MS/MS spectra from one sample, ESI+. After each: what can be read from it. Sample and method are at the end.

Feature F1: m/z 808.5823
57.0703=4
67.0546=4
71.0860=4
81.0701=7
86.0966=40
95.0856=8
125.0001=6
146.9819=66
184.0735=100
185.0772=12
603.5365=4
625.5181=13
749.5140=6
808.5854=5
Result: Ion formula probably C44H84NNaO8P+. (p = 0.52). It comes off at 8.8 min.

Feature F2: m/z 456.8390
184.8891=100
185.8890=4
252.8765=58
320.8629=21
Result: Likely inorganic or metal-containing ion. (p = 0.80). It comes off at 8.8 min.

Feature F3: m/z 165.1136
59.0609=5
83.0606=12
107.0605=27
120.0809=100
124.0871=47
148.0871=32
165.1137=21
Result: Composition C8H13N4+; not identified further. (p = 1.00). It comes off at 8.8 min.

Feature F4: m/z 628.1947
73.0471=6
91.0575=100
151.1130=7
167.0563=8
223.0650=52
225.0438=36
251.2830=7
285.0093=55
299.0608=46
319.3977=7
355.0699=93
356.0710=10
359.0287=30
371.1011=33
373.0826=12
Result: Likely siloxane background ion. (p = 0.95). It comes off at 8.8 min.

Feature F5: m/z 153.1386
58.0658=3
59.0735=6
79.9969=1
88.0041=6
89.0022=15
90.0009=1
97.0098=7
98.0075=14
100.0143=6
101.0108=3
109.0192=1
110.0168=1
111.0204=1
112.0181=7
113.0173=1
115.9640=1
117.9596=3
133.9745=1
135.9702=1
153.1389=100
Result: Ion formula probably C9H17N2+. A better scan would help confirm this. It comes off at 8.8 min.

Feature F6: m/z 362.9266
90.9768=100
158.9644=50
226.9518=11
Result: Probably not a sample metabolite as such: salt cluster ion, C5H5O10Na6+. (p = 0.94). It comes off at 8.9 min.

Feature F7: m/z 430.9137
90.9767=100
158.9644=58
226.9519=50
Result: Probably not a sample metabolite as such: salt cluster ion, C6H6O12Na7+. (p = 0.84). It comes off at 8.9 min.

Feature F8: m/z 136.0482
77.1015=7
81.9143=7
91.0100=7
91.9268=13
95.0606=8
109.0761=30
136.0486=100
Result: Composition C4H7N3NaO+; not identified further. This ion alone may not settle the call. It comes off at 8.9 min.

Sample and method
Run details: blank or medium control
